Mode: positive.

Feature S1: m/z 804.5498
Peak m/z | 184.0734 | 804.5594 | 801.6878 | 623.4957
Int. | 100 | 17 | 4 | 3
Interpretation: Likely the lipid PC 38:7 (C46H78NO8P, [M+H]+). This scan alone may not settle the call. Confidence 0.78. Observed at 10.4 min.
Peak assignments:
  184.0734 C5H15NO4P+
  804.5594 C46H79NO8P+ precursor

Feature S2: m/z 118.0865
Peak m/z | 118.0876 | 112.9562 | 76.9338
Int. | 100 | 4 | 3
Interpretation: Tentative composition C5H12NO2+. Observed at 10.5 min.

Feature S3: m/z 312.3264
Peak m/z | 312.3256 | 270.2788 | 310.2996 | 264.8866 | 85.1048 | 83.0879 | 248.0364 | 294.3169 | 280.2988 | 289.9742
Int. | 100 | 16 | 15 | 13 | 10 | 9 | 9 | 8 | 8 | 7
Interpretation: Composition C20H42NO+; not identified further. Observed at 10.5 min.

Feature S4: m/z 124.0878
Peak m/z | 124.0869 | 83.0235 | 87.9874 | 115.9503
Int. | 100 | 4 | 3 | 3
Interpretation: Tentative composition C6H10N3+. This scan alone may not settle the call. Observed at 10.8 min.

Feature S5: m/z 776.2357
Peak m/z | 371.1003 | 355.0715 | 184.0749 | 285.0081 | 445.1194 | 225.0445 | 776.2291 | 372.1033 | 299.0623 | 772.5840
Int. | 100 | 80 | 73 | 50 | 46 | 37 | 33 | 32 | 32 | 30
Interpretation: Reads as siloxane background ion. Confidence 0.95. Observed at 10.9 min.

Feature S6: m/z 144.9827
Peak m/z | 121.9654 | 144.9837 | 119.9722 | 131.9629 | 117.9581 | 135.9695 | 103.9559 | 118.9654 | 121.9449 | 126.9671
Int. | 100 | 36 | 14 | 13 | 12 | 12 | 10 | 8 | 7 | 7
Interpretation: Reads as inorganic or metal-containing ion. Confidence 0.80. Observed at 11.0 min.

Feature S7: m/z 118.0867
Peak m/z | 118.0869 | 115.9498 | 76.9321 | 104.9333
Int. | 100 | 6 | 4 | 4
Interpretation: Tentative composition C5H12NO2+. Observed at 11.0 min.

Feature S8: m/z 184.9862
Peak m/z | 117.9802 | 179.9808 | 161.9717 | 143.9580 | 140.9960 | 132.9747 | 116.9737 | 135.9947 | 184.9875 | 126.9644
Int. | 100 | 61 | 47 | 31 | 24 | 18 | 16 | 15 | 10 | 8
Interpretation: Reads as inorganic or metal-containing ion. Confidence 0.80. Observed at 11.0 min.

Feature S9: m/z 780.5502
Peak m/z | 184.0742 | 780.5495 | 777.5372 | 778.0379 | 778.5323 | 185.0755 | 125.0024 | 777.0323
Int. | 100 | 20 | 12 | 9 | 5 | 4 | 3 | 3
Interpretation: C44H79NO8P+; most likely C44H78NO8P as [M+H]+. No structure assigned. Confidence 0.81. Observed at 11.1 min.
Peak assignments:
  184.0742 C5H15NO4P+
  780.5495 C44H79NO8P+ precursor

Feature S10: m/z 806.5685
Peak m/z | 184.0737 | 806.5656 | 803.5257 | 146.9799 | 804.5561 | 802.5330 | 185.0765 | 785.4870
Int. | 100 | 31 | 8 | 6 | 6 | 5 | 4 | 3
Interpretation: C46H81NO8P+; most likely C46H80NO8P as [M+H]+. No structure assigned. Confidence 0.83. Observed at 11.2 min.
Peak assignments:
  184.0737 C5H15NO4P+
  806.5656 C46H81NO8P+ precursor

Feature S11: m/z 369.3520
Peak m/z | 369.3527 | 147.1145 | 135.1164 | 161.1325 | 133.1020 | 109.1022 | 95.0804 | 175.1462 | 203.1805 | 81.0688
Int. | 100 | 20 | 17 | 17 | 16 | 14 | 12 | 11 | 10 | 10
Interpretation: Composition C27H45+; not identified further. Observed at 11.3 min.

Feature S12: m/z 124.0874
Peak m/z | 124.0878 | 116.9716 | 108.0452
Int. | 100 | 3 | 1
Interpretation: Tentative composition C6H10N3+. This scan alone may not settle the call. Observed at 11.4 min.

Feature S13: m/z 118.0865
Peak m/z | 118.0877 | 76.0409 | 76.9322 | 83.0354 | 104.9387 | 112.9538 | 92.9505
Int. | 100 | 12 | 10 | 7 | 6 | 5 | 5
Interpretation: Tentative composition C5H12NO2+. This scan alone may not settle the call. Observed at 11.6 min.

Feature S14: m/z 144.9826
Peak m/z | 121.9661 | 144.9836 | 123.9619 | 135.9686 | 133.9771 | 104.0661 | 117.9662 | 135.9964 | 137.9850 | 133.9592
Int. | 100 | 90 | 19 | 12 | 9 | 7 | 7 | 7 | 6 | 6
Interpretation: Reads as inorganic or metal-containing ion. Confidence 0.80. Observed at 11.6 min.

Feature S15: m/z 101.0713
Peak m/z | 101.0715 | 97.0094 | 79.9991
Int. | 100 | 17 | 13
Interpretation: Tentative composition C4H9N2O+. This scan alone may not settle the call. Observed at 11.8 min.

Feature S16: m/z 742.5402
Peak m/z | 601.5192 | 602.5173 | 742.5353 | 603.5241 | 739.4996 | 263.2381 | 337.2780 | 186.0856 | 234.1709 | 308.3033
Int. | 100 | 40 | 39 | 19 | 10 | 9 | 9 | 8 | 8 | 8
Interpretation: Tentative composition C41H77NO8P+. Confidence 0.86. Observed at 11.8 min.
Peak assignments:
  234.1709 C11H24NO4+
  263.2381 C18H31O+
  601.5192 C39H69O4+
  602.5173 C38H68NO4+
  742.5353 C41H77NO8P+ precursor

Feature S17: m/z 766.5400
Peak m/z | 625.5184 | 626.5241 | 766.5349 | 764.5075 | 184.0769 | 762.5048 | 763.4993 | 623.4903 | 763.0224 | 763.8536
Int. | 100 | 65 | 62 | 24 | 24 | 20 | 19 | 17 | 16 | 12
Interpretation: Composition C43H77NO8P+; not identified further. Observed at 11.9 min.

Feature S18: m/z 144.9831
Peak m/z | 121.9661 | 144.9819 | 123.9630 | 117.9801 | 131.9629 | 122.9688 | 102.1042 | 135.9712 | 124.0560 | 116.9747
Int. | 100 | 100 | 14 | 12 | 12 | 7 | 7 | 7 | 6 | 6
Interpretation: Reads as inorganic or metal-containing ion. Confidence 0.80. Observed at 12.1 min.

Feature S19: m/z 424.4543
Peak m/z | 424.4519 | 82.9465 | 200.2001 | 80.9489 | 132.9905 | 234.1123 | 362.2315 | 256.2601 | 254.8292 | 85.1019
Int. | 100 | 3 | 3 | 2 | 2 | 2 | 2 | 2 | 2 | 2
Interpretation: Tentative composition C28H58NO+. This scan alone may not settle the call. Observed at 12.2 min.

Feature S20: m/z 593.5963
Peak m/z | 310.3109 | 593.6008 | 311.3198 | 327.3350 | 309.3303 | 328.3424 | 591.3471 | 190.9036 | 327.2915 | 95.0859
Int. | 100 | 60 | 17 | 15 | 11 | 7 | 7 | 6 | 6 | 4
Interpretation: Candidate ion formulas, none certain: C38H77N2O2+ (41% of fragment height). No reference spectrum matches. Observed at 12.2 min.

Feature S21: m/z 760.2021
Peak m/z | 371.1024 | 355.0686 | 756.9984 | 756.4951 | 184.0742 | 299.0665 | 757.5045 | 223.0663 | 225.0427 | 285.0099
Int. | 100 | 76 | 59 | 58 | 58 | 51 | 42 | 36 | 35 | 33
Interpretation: Reads as siloxane background ion. Confidence 0.95. Observed at 12.3 min.

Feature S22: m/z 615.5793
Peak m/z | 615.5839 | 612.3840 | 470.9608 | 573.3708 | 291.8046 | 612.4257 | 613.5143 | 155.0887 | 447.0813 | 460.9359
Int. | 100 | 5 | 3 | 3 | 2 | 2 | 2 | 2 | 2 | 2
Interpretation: Composition C38H76N2NaO2+; not identified further. This ion alone may not settle the call. Observed at 12.3 min.

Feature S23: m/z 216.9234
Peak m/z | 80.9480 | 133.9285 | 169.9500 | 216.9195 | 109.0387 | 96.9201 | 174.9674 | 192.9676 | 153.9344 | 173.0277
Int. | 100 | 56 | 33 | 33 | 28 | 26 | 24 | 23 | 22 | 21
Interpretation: Reads as inorganic or metal-containing ion. This scan alone may not settle the call. Confidence 0.75. Observed at 12.6 min.

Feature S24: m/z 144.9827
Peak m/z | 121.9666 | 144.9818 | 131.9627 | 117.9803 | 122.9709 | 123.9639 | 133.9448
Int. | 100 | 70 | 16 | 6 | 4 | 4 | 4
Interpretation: Reads as inorganic or metal-containing ion. Confidence 0.80. Observed at 12.7 min.

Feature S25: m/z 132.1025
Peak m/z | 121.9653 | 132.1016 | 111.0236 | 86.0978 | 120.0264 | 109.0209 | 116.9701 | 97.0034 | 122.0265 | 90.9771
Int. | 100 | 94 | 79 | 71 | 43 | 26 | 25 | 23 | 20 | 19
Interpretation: Composition C6H14NO2+; not identified further. This scan alone may not settle the call. Some main peaks are unassigned, so the spectrum may be mixed. Observed at 12.7 min.

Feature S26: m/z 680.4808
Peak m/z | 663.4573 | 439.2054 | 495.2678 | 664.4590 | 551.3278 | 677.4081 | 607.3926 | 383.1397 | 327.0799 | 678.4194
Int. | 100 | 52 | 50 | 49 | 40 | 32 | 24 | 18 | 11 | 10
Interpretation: Likely Tris(2,4-di-tert-butylphenyl)phosphate, CC(C)(C)c1ccc(OP(=O)(Oc2ccc(C(C)(C)C)cc2C(C)(C)C)Oc2ccc(C(C)(C)C)cc2C(C)(C)C)c(C(C)(C)C)c1 or a close isomer (C42H63O4P, [M+NH4]+). Likely class: Organic phosphoric acids and derivatives. Confidence 0.82. Observed at 12.9 min.
Possible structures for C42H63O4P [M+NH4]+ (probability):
  Tris(2,4-di-tert-butylphenyl)phosphate, CC(C)(C)c1ccc(OP(=O)(Oc2ccc(C(C)(C)C)cc2C(C)(C)C)Oc2ccc(C(C)(C)C)cc2C(C)(C)C)c(C(C)(C)C)c1 38%
  none of these 62%
Peak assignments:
  383.1397 C22H24O4P+
  439.2054 C26H32O4P+
  495.2678 C30H40O4P+
  551.3278 C34H48O4P+
  607.3926 C38H56O4P+ (loss of C4H11N)
  663.4573 C42H64O4P+ (loss of NH3)

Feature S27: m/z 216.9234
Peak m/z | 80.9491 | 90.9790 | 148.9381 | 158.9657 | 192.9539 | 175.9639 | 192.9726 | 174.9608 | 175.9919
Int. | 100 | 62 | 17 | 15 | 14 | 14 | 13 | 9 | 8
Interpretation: Likely salt cluster ion: C2H2O4ClNa4+. Confidence 0.97. Observed at 13.1 min.

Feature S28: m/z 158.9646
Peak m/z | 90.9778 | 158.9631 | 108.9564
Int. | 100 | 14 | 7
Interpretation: Likely salt cluster ion: C2H2O4Na3+. This scan alone may not settle the call. Confidence 0.73. Observed at 13.1 min.

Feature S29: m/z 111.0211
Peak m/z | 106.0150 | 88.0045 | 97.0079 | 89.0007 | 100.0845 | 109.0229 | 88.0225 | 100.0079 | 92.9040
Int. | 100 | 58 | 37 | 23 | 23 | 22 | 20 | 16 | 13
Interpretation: Tentative composition C2H8O3P+. This scan alone may not settle the call. Some main peaks are unassigned, so the spectrum may be mixed. Observed at 13.2 min.

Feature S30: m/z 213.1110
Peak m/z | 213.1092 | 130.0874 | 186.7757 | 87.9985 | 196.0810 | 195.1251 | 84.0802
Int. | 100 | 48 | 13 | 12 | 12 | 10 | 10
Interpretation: Formula: undetermined. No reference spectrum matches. Observed at 13.2 min.

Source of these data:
Organism or sample type: Mus musculus
Acquired on: maXis
Material: serum
Treatment: poly I:C, Streptococcus
Project: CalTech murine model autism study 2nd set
